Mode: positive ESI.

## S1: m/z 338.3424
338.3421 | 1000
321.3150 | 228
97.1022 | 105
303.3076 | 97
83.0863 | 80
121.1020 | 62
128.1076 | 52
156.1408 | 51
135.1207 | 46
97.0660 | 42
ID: The ion is C22H44NO+. This scan alone may not settle the call. Eluted at 11.9 min.

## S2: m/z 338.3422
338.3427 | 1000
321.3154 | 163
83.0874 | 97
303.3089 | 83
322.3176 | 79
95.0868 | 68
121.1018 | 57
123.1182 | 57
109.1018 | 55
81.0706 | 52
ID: The ion is C22H44NO+. This scan alone may not settle the call. Eluted at 11.9 min.

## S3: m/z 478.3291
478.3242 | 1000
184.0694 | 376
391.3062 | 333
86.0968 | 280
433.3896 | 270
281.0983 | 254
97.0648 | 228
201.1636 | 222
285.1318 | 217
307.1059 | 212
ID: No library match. No formula scored well. Eluted at 12.1 min.

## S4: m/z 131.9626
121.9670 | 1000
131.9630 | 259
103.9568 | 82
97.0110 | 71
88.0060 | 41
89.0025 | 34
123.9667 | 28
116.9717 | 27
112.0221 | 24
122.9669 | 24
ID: Reads as inorganic or metal-containing ion. Eluted at 11.8 min.

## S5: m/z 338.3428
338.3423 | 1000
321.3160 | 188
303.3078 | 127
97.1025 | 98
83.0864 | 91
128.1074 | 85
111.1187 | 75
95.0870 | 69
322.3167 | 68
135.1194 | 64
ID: The ion is C22H44NO+. This scan alone may not settle the call. Eluted at 12.5 min.

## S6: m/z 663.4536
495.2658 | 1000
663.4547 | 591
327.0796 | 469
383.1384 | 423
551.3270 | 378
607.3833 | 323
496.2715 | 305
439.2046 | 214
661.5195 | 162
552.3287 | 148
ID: Fragment formulas: 551.3270 C34H48O4P+, 495.2658 C30H40O4P+, 439.2046 C26H32O4P+. Tentatively Tris(2,4-di-tert-butylphenyl)phosphate, CC(C)(C)c1ccc(OP(=O)(Oc2ccc(C(C)(C)C)cc2C(C)(C)C)Oc2ccc(C(C)(C)C)cc2C(C)(C)C)c(C(C)(C)C)c1 or a related isomer (C42H63O4P, [M+H]+). Eluted at 11.8 min.

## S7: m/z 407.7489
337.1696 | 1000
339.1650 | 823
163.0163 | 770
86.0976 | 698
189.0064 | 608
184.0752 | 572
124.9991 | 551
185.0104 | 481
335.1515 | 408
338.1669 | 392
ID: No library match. No formula scored well. Eluted at 12.4 min.

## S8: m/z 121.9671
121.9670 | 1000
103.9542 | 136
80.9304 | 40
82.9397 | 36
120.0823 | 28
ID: Reads as inorganic or metal-containing ion. Eluted at 12.5 min.

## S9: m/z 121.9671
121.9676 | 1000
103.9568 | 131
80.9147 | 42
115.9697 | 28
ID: Reads as inorganic or metal-containing ion. This scan alone may not settle the call. Eluted at 12.5 min.

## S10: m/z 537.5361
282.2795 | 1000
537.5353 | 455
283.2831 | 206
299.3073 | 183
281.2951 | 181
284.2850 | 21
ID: Tentatively N-[2-(hexadecanoylamino)ethyl]hexadecanamide, CCCCCCCCCCCCCCCC(=O)NCCNC(=O)CCCCCCCCCCCCCCC or a related isomer (C34H68N2O2, [M+H]+). Eluted at 12.4 min.
Candidates for C34H68N2O2 [M+H]+, with the chance of each: N-[2-(hexadecanoylamino)ethyl]hexadecanamide, CCCCCCCCCCCCCCCC(=O)NCCNC(=O)CCCCCCCCCCCCCCC 0.68 | other 0.32

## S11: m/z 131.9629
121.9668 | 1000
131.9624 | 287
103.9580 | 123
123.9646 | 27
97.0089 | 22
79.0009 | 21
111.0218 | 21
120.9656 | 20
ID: Reads as inorganic or metal-containing ion. Eluted at 11.8 min.

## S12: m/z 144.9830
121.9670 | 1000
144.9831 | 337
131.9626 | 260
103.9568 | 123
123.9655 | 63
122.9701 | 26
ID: Likely chromium adduct ion: CrC2H7NO3+. This scan alone may not settle the call. Eluted at 11.9 min.

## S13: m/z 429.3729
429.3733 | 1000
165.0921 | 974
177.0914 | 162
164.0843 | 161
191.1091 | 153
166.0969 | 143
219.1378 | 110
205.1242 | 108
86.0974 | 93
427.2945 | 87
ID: The ion is C29H49O2+. Eluted at 12.6 min.

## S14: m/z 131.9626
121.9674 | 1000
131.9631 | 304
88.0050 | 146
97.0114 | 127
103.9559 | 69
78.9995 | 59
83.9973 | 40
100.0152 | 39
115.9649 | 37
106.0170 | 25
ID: Reads as inorganic or metal-containing ion. Eluted at 12.4 min.

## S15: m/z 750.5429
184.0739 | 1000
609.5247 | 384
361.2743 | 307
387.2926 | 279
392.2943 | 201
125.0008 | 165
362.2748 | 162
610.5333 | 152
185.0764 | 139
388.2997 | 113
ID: Tentative composition C43H77NO7P+. Likely class: Glycerophospholipids. Eluted at 11.9 min.

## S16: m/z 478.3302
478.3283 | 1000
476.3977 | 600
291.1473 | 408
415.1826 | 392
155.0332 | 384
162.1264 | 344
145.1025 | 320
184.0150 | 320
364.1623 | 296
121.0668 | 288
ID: Tentative composition C24H49NO6P+. This scan alone may not settle the call. Eluted at 12.1 min.

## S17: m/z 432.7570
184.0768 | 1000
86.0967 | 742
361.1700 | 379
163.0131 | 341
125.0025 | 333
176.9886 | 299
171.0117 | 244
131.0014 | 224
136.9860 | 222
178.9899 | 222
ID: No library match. No formula scored well. Eluted at 12.3 min.

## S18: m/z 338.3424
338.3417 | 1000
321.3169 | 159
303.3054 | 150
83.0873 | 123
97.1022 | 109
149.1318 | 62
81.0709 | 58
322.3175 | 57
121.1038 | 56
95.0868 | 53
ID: The ion is C22H44NO+. This scan alone may not settle the call. Eluted at 12.5 min.

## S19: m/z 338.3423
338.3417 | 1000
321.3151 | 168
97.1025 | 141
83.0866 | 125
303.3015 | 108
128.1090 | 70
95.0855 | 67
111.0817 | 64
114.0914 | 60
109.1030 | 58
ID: Fragment formulas: 321.3151 C22H41O+, 114.0914 C6H12NO+, 95.0855 C7H11+. Probably FA 22:1 amide, C22H43NO, as [M+H]+. Eluted at 12.5 min.

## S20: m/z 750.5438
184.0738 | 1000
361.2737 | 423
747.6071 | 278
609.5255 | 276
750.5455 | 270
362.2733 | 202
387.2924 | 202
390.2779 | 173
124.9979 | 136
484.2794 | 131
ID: Tentative composition C43H77NO7P+. Likely class: Glycerophospholipids. Eluted at 12.0 min.

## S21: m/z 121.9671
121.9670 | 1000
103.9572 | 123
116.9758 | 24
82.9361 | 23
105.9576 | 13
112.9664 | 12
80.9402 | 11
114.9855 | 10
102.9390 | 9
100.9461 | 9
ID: Reads as inorganic or metal-containing ion. Eluted at 11.9 min.

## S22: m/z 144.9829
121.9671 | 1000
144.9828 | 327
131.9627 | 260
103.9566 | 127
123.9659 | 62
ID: Tentative composition C5H2N2NaS+. This scan alone may not settle the call. Some main peaks are unassigned, so the spectrum may be mixed. Eluted at 12.5 min.

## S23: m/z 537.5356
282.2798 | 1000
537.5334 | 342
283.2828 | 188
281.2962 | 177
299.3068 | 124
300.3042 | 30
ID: Peaks explained: 299.3068 C18H39N2O+, 282.2798 C18H36NO+, 281.2962 C18H37N2+. Tentatively N-[2-(hexadecanoylamino)ethyl]hexadecanamide, CCCCCCCCCCCCCCCC(=O)NCCNC(=O)CCCCCCCCCCCCCCC or a related isomer (C34H68N2O2, [M+H]+). Eluted at 12.4 min.
Candidates for C34H68N2O2 [M+H]+, with the chance of each: N-[2-(hexadecanoylamino)ethyl]hexadecanamide, CCCCCCCCCCCCCCCC(=O)NCCNC(=O)CCCCCCCCCCCCCCC 0.68 | other 0.32

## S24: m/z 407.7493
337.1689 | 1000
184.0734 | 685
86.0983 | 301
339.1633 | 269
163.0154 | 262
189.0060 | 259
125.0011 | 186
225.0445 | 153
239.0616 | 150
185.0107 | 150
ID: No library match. No formula scored well. Eluted at 12.4 min.

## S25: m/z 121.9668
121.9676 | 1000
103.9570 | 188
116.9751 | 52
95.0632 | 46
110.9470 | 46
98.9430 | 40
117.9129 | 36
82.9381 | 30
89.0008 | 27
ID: Reads as inorganic or metal-containing ion. Eluted at 12.5 min.

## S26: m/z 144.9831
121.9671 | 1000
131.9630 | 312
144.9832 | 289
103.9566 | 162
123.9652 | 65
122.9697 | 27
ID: Tentative composition C5H2N2NaS+. This scan alone may not settle the call. Some main peaks are unassigned, so the spectrum may be mixed. Eluted at 12.4 min.

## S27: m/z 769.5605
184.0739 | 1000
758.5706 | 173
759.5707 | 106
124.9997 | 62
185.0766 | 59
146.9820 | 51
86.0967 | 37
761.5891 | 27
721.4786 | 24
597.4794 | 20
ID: Tentatively the lipid SM 36:1;O2 (C41H83N2O6P, [M+K]+). Another ion of the same compound would help confirm this. Eluted at 12.5 min.

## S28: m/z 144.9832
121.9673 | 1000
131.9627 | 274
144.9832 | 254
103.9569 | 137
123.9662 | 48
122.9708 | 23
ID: Tentative composition C5H2N2NaS+. This scan alone may not settle the call. Some main peaks are unassigned, so the spectrum may be mixed. Eluted at 12.4 min.

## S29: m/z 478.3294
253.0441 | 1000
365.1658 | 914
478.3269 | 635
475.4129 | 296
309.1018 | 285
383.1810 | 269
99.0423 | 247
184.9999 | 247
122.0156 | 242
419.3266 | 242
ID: Tentative composition C24H49NO6P+. This scan alone may not settle the call. Eluted at 12.6 min.

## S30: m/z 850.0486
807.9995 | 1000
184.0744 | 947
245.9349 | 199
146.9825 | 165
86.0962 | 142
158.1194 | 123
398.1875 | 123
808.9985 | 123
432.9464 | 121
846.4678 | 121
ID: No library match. No formula scored well. Losses from the precursor: C3H6 to 807.9995. Eluted at 12.2 min.

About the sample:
Species: Mus musculus
MS platform: maXis 4G
Preparation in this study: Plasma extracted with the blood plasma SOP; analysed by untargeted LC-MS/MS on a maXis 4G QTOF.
Group: germ-free mouse
Dataset: Nobel twin study blood plasma
MassIVE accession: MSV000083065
